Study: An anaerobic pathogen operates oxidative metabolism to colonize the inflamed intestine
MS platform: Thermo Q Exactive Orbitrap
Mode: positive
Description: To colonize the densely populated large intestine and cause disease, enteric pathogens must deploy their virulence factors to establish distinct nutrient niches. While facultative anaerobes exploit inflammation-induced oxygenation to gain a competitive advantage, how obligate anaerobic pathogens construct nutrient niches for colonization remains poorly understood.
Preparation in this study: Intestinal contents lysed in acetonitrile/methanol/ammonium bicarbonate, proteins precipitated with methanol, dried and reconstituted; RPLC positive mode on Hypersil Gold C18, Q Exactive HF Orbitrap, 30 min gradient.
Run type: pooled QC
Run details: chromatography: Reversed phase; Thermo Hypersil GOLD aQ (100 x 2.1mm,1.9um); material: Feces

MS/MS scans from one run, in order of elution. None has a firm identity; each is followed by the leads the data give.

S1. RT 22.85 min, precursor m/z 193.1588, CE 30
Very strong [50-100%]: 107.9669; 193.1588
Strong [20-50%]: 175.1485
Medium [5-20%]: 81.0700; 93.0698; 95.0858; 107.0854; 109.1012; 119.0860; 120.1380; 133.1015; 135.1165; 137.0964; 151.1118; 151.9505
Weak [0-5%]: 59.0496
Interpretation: Composition C13H21O+; not identified further. The spectrum may be mixed.

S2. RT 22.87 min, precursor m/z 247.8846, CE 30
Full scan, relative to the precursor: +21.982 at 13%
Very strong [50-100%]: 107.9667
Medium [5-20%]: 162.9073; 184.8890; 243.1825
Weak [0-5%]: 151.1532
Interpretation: Reads as inorganic or metal-containing ion. A better scan would help confirm this. Confidence 0.78.

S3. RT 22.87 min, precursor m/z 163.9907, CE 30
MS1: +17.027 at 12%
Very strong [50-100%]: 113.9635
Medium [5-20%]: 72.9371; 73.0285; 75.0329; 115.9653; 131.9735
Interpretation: Reads as inorganic or metal-containing ion. Confidence 0.80.

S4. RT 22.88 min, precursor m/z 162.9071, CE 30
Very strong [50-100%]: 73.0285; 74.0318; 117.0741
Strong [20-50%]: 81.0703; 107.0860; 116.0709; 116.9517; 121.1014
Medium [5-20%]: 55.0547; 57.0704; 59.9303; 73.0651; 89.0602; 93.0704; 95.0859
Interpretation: Unassigned. The spectrum may be mixed.

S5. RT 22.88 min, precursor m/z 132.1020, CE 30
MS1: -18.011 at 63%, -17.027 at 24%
Very strong [50-100%]: 72.0806 [C4H10N+ loss of C2H4O2]; 86.0971 [C5H12N+ loss of CH2O2]; 90.9035; 115.0753 [C6H11O2+ loss of NH3]; 122.0195
Interpretation: C6H14NO2+; most likely C6H13NO2 as [M+H]+. No structure assigned. Confidence 0.71.
Chance of each structure for C6H13NO2 [M+H]+: 3-Aminocaproic acid, CCCC(N)CC(=O)O (10%); N-(1-methoxybutyl)formamide, CCCC(NC=O)OC (9%); [(2S)-2-amino-3-methylbutyl] formate, CC(C)C(N)COC=O (6%); none of these (75%)

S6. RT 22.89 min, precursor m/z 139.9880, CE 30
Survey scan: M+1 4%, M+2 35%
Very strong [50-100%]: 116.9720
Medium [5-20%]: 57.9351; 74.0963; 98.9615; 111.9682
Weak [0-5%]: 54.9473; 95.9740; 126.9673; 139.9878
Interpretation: Reads as inorganic or metal-containing ion. Confidence 0.80.

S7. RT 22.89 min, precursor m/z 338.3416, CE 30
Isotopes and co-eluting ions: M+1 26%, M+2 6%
Very strong [50-100%]: 338.3417 [precursor]
Strong [20-50%]: 321.3155 [C22H41O+ loss of NH3]
Medium [5-20%]: 55.0545 [C4H7+]; 57.0702 [C4H9+]; 69.0701 [C5H9+]; 71.0854 [C5H11+]; 81.0704 [C6H9+]; 83.0862 [C6H11+]; 95.0858 [C7H11+]; 97.1015 [C7H13+]; 107.9670; 121.1004 [C9H13+]; 128.1067 [C7H14NO+]; 303.3047 [C22H39+ loss of H2O + NH3]
Weak [0-5%]: 67.0543 [C5H7+]; 85.1016 [C6H13+]; 97.0648 [C6H9O+]; 100.0757 [C5H10NO+]; 102.8995; 109.1005 [C8H13+]; 111.1166 [C8H15+]; 114.0911 [C6H12NO+]; 135.1175 [C10H15+]; 149.1324 [C11H17+ loss of C11H27NO]; 151.1486 [C11H19+ loss of C11H25NO]; 151.1652; 218.2703; 299.8022; 316.2415
Interpretation: A weak lead: FA 22:1 amide, C22H43NO, [M+H]+. Confidence 0.56.

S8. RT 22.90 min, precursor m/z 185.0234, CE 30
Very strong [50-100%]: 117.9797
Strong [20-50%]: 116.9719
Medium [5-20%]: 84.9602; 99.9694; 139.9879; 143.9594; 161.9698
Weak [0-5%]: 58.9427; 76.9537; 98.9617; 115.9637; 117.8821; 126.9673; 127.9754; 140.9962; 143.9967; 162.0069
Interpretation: Reads as inorganic or metal-containing ion. A better scan would help confirm this. Confidence 0.78. The spectrum may be mixed.

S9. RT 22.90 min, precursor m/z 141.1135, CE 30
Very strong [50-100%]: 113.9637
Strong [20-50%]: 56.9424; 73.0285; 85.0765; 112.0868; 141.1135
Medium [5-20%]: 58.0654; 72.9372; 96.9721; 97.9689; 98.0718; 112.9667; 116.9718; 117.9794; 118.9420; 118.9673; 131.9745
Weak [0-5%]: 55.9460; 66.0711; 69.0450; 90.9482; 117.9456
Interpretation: Composition C6H13N4+; not identified further. Some main peaks are unassigned, so the spectrum may be mixed. The spectrum may be mixed.

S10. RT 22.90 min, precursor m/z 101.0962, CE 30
Very strong [50-100%]: 55.0546 [C4H7+ loss of C2H6O]; 59.0494 [C3H7O+ loss of C3H6]; 83.0861 [C6H11+ loss of H2O]
Strong [20-50%]: 56.9651; 59.9305; 89.0023
Medium [5-20%]: 57.0702 [C4H9+ loss of C2H4O]; 60.0447; 70.0127; 72.0807; 98.0073; 101.0962 [precursor]
Interpretation: C6H13O+; most likely C6H12O as [M+H]+. No structure assigned. Confidence 0.90. The spectrum may be mixed.
Chance of each structure for C6H12O [M+H]+: Methyl isobutyl ketone, CC(=O)CC(C)C (34%); 3-Hexen-1-ol, CCC=CCCO (3%); Ethyl isopropyl ketone, CCC(=O)C(C)C (3%); none of these (60%)

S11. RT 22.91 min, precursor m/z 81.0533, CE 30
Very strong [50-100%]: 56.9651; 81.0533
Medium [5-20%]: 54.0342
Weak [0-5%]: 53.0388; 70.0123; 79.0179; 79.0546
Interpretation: Not annotated. The spectrum may be mixed.

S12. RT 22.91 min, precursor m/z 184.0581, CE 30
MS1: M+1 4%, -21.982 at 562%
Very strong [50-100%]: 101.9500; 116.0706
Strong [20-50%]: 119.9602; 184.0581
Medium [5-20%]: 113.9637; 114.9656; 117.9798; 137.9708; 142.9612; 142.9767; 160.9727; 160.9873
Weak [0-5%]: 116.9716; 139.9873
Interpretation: Reads as inorganic or metal-containing ion. Confidence 0.80.

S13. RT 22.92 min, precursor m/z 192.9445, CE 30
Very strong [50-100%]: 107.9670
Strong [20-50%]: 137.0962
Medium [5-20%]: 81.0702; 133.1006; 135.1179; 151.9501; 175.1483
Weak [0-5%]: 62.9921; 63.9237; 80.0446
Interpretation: Unknown.

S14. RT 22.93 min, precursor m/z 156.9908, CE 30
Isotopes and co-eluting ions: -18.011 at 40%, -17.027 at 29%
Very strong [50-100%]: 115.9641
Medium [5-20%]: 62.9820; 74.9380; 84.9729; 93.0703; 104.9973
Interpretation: Reads as inorganic or metal-containing ion. Confidence 0.80.

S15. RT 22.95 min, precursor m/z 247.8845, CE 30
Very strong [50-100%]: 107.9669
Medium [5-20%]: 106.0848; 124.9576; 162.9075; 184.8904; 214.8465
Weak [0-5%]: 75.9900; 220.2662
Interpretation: Reads as inorganic or metal-containing ion. A better scan would help confirm this. Confidence 0.78.

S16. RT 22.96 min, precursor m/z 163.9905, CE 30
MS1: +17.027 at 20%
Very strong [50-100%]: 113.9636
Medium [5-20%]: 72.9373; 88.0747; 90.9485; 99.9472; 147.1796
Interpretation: Reads as inorganic or metal-containing ion. Confidence 0.80.
